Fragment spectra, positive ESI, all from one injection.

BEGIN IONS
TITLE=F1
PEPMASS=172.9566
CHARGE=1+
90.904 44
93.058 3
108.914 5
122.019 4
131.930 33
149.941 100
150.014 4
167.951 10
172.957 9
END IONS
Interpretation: Reads as inorganic or metal-containing ion. Estimated probability 0.80. It comes off at 4.8 min.

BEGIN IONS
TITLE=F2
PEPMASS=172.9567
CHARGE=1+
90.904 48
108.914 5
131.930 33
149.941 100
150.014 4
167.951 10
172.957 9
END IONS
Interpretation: Reads as inorganic or metal-containing ion. Estimated probability 0.80. It comes off at 4.6 min.

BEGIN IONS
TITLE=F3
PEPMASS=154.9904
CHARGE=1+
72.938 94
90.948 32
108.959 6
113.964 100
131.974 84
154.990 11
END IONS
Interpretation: Reads as inorganic or metal-containing ion. Estimated probability 0.80. It comes off at 4.5 min.

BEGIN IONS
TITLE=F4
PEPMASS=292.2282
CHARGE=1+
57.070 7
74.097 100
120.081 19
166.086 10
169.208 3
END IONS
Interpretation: Ion formula probably C18H30NO2+. Estimated probability 0.77. It comes off at 4.5 min.
Peak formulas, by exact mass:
  57.070 C4H9+
  74.097 C4H12N+
  120.081 C8H10N+ loss of C10H20O2
  166.086 C9H12NO2+ loss of C9H18

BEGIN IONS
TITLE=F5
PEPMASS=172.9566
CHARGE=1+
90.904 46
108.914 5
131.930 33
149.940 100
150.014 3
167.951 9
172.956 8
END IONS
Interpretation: Reads as inorganic or metal-containing ion. Estimated probability 0.80. It comes off at 4.5 min.

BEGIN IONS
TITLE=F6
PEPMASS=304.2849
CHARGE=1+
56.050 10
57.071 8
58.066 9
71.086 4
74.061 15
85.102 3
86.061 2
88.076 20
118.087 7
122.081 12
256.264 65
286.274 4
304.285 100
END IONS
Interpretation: Tentatively N,N-bis(2-hydroxyethyl)tridecan-1-amine oxide, CCCCCCCCCCCCC[N+]([O-])(CCO)CCO or a related isomer (C17H37NO3, [M+H]+). Likely class: Organonitrogen compounds. Estimated probability 0.56. It comes off at 4.6 min.
Peak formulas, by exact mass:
  56.050 C3H6N+
  57.071 C4H9+
  58.066 C3H8N+
  71.086 C5H11+
  74.061 C3H8NO+
  85.102 C6H13+
  88.076 C4H10NO+
  118.087 C5H12NO2+ loss of C12H26O
  122.081 C4H12NO3+ loss of C13H26
  256.264 C16H34NO+ loss of CH4O2
  286.274 C17H36NO2+ loss of H2O
  304.285 precursor
Candidates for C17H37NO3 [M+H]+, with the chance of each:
  N,N-bis(2-hydroxyethyl)tridecan-1-amine oxide, CCCCCCCCCCCCC[N+]([O-])(CCO)CCO, p=0.56
  something else, p=0.44

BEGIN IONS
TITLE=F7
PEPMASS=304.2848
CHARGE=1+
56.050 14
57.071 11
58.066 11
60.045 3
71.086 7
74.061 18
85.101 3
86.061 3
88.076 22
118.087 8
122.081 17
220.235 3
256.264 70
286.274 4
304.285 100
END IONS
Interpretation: Tentatively N,N-bis(2-hydroxyethyl)tridecan-1-amine oxide, CCCCCCCCCCCCC[N+]([O-])(CCO)CCO or a related isomer (C17H37NO3, [M+H]+). Estimated probability 0.56. It comes off at 4.5 min.
Peak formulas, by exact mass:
  56.050 C3H6N+
  57.071 C4H9+
  58.066 C3H8N+
  60.045 C2H6NO+
  71.086 C5H11+
  74.061 C3H8NO+
  85.101 C6H13+
  86.061 C4H8NO+
  88.076 C4H10NO+
  118.087 C5H12NO2+ loss of C12H26O
  122.081 C4H12NO3+ loss of C13H26
  256.264 C16H34NO+ loss of CH4O2
  286.274 C17H36NO2+ loss of H2O
  304.285 precursor
Candidates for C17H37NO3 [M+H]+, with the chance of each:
  N,N-bis(2-hydroxyethyl)tridecan-1-amine oxide, CCCCCCCCCCCCC[N+]([O-])(CCO)CCO, p=0.56
  something else, p=0.44

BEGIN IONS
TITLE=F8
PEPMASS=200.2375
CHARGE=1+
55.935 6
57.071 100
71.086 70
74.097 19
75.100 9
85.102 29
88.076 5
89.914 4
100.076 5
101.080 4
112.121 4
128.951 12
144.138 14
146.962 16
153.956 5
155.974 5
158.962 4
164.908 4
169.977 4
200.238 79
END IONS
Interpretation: Ion formula probably C13H30N+. The call may need more than this one scan. Estimated probability 0.80. It comes off at 4.6 min.
Peak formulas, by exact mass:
  57.071 C4H9+ loss of C9H21N
  71.086 C5H11+ loss of C8H19N
  74.097 C4H12N+ loss of C9H18
  85.102 C6H13+ loss of C7H17N
  200.238 precursor

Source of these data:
Sample origin: Bacillus subtilis
Study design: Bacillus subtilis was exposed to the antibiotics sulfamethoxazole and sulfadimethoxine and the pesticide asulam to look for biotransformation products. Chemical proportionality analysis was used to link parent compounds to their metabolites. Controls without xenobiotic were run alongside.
Treatment: asulam
Data set: ChemProp2-Xenobiotic Metabolism
